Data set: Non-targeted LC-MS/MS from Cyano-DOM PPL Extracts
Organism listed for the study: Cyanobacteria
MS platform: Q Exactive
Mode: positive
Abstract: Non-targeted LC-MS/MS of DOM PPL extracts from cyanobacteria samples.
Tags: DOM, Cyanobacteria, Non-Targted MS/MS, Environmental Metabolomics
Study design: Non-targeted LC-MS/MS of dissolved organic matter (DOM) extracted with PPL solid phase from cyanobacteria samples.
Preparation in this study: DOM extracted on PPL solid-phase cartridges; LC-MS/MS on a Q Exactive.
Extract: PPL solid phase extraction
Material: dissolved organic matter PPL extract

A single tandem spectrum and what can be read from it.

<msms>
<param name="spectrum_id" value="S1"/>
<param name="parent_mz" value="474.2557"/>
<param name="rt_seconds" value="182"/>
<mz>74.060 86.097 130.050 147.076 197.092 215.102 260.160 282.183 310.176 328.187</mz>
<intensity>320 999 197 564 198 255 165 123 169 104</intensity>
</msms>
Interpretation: C20H36N5O8+; most likely C20H35N5O8 as [M+H]+. No structure assigned.
Peaks:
  328.187 C15H26N3O5+ (loss of C5H10N2O3)
  310.176 C15H24N3O4+ (loss of C5H12N2O4)
  260.160 C11H22N3O4+
  215.102 C9H15N2O4+
  197.092 C9H13N2O3+
  147.076 C5H11N2O3+
  130.050 C5H8NO3+
  86.097 C5H12N+
  74.060 C3H8NO+
